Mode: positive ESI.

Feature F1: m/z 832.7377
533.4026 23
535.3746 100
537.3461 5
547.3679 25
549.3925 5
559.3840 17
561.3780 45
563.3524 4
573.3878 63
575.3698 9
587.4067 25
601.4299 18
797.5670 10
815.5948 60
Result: Ion formula probably C52H98NO6+. Much of the strong signal is not assigned to this ion. Retention time: 26.9 min.

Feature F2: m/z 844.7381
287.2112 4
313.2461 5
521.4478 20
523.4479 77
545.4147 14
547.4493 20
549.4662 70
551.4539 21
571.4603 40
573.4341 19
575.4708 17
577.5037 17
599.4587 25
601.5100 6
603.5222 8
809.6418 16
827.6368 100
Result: Ion formula probably C53H98NO6+. Much of the strong signal is not assigned to this ion. Retention time: 27.0 min.

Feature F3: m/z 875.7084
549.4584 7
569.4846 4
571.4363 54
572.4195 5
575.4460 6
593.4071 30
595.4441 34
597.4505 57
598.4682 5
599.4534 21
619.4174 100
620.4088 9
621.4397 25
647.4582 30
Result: Ion formula C55H96NaO6+; adduct and structure open. This scan alone may not settle the call. Retention time: 27.0 min.

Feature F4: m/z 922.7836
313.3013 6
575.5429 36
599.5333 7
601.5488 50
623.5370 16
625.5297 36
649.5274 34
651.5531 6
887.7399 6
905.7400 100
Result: Ion formula probably C59H104NO6+. Retention time: 27.0 min.

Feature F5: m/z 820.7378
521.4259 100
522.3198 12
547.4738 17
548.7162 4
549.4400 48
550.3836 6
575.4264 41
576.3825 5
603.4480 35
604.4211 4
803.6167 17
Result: Ion formula C51H98NO6+; adduct and structure open. Much of the strong signal is not assigned to this ion. Retention time: 27.0 min.

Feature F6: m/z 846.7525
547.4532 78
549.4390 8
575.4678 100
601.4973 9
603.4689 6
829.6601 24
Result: Ion formula probably C53H100NO6+. This scan alone may not settle the call. Much of the strong signal is not assigned to this ion. Retention time: 27.1 min.

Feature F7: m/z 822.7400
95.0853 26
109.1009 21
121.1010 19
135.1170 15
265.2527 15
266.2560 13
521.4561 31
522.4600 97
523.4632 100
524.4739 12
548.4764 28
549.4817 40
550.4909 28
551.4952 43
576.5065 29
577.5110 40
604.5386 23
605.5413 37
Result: Ion formula probably C51H98NO6+. The selected precursor is its M+2 isotope peak. Retention time: 27.1 min.

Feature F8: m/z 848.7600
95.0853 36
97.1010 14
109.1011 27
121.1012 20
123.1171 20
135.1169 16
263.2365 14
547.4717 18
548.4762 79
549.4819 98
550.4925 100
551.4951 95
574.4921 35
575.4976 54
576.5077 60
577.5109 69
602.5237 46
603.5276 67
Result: Ion formula probably C53H100NO6+. The selected precursor is its M+2 isotope peak. Retention time: 27.1 min.

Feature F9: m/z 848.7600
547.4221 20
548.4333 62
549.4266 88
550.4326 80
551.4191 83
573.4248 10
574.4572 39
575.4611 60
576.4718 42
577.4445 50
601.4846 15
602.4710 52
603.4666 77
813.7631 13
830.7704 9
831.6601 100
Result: Ion formula probably C53H100NO6+. The selected precursor is its M+2 isotope peak. Retention time: 27.1 min.

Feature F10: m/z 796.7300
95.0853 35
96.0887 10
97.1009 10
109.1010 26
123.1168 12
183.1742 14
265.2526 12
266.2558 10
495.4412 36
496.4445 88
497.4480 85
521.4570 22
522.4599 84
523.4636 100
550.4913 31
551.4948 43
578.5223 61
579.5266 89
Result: Ion formula probably C49H96NO6+. The selected precursor is its M+2 isotope peak. Retention time: 27.1 min.

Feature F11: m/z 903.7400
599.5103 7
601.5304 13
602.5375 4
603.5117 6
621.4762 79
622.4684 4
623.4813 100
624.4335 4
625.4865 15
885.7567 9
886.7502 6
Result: Ion formula C57H100NaO6+; adduct and structure open. This scan alone may not settle the call. Much of the strong signal is not assigned to this ion. Retention time: 27.3 min.

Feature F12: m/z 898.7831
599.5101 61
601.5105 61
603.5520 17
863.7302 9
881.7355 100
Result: Ion formula C57H104NO6+; adduct and structure open. Retention time: 27.3 min.

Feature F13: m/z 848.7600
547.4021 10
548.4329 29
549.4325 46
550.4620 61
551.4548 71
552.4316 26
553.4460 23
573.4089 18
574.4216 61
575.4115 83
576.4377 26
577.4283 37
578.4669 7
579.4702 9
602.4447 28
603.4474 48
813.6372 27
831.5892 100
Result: Ion formula probably C53H100NO6+. The selected precursor is its M+2 isotope peak. Retention time: 27.3 min.

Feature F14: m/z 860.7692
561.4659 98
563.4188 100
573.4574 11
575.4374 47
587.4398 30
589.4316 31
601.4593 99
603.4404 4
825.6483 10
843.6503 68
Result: Ion formula probably C54H102NO6+. Much of the strong signal is not assigned to this ion. Retention time: 27.4 min.

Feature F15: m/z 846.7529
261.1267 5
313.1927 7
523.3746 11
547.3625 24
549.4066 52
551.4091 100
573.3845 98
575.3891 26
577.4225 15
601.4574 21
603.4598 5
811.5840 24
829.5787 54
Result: Ion formula C53H100NO6+; adduct and structure open. This scan alone may not settle the call. Much of the strong signal is not assigned to this ion. Retention time: 27.4 min.

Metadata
Organism or sample type: Homo sapiens
Acquired on: LTQ Velos ETD
Material: blood plasma
Clinical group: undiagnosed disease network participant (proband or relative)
Method: LC-MS/MS lipidomics, positive mode
Study: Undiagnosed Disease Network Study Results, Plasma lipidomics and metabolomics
